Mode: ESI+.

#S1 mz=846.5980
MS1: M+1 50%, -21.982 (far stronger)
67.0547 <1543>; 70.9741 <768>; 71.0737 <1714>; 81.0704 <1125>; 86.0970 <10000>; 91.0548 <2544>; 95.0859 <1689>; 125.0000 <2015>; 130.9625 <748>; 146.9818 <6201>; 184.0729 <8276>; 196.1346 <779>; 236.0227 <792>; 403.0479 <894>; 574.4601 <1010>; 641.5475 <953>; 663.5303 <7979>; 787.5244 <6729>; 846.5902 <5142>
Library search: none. Formula: undetermined. Mass differences fit C3H9N to 787.5244. By mass alone: 95.0859 C7H11+, 91.0548 C7H7+, 86.0970 C5H12N+, 81.0704 C6H9+, 67.0547 C5H7+. Commonly read as 91.0548 (benzyl or tropylium), though other structures fit. RT 10.6 min. CE 40.

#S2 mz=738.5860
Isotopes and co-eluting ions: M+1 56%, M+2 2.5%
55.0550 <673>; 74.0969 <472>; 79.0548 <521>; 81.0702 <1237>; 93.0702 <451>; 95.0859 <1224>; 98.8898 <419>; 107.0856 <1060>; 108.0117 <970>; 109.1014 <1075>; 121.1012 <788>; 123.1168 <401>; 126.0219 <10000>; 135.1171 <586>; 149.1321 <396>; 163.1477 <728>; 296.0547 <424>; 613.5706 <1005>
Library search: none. Formula: undetermined. By mass alone: 135.1171 C10H15+, 121.1012 C9H13+, 109.1014 C8H13+, 107.0856 C8H11+, 95.0859 C7H11+, 81.0702 C6H9+, 79.0548 C6H7+, 55.0550 C4H7+. RT 11.0 min. CE 40.

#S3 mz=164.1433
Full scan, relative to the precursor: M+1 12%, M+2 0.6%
60.9190 <92>; 73.9400 <97>; 80.0837 <97>; 106.0373 <239>; 119.0855 <242> C9H11+ (C2H7N lost); 120.1026 <134>; 121.0531 <119>; 121.0884 <119> C8H11N+•; 134.0955 <119>; 135.1037 <637> C9H13N+•; 136.0755 <160>; 141.8409 <108>; 148.1110 <212>; 149.1199 <828> C10H15N+•; 149.1297 <143>; 164.1431 <10000> precursor
Tentative composition C11H18N+. Another ion of the same compound would help confirm this. RT 12.2 min. CE 40.

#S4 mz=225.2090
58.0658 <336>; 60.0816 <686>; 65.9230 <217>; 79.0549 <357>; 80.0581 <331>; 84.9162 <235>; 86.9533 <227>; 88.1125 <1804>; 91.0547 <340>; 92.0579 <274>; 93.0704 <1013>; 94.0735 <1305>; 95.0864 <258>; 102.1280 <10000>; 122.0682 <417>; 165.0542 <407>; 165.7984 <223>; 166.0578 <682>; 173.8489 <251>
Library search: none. Formula: undetermined. By mass alone: 102.1280 C6H16N+, 88.1125 C5H14N+, 60.0816 C3H10N+. The spectrum may be mixed. RT 12.9 min. CE 40.

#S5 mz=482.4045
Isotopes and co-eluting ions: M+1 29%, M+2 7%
57.0707 <844> C4H9+; 60.0817 <1226>; 88.1125 <2183>; 89.0601 <9116>; 102.1284 <1434>; 133.0857 <4797>; 172.1494 <665>; 177.1118 <1547>; 223.0439 <671>; 239.1478 <842>; 283.1741 <10000>; 465.3843 <896>
The ion is C25H56NO7+. RT 13.2 min. CE 40.

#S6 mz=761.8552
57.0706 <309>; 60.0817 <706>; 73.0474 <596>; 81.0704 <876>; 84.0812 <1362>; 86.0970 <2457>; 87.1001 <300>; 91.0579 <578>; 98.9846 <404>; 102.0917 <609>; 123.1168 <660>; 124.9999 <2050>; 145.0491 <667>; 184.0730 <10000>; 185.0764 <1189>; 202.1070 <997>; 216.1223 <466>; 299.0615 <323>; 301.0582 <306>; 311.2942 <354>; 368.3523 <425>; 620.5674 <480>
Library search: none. Formula: undetermined. By mass alone: 123.1168 C9H15+, 86.0970 C5H12N+, 84.0812 C5H10N+, 81.0704 C6H9+, 60.0817 C3H10N+. The spectrum may be mixed. RT 13.4 min. CE 40.

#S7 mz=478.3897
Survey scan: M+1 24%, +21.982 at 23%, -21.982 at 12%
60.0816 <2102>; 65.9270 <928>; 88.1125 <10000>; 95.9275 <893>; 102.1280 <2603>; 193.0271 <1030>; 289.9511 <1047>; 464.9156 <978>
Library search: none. Ranked ion formulas (unconfirmed): C29H52NO4+ (score 0.60, explains 56%). Under C29H52NO4+: peaks explained: 102.1280 C6H16N+, 88.1125 C5H14N+, 60.0816 C3H10N+. RT 13.4 min. CE 40.

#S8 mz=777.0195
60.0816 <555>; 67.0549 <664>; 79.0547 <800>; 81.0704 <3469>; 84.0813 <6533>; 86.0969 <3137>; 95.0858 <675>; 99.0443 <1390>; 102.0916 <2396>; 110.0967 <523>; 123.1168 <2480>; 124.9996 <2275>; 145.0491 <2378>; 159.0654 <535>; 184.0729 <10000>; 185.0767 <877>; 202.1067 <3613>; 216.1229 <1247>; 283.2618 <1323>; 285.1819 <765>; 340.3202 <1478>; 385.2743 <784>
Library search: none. Formula: undetermined. By mass alone: 123.1168 C9H15+, 110.0967 C7H12N+, 95.0858 C7H11+, 86.0969 C5H12N+, 84.0813 C5H10N+, 81.0704 C6H9+, 79.0547 C6H7+, 67.0549 C5H7+, 60.0816 C3H10N+. Commonly read as 84.0813 (lysine or pipecolate immonium), though other structures fit. The spectrum may be mixed. RT 13.5 min. CE 40.

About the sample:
Organism: Mus musculus
Mass spectrometer: Thermo Q Exactive Plus Orbitrap
Sample: method: positive ion mode, reversed phase C18; material: heart; time: 3 days post-surgery; genotype: Fgf21 floxed control (wild type); treatment: transverse aortic constriction; surgery: TAC
Study: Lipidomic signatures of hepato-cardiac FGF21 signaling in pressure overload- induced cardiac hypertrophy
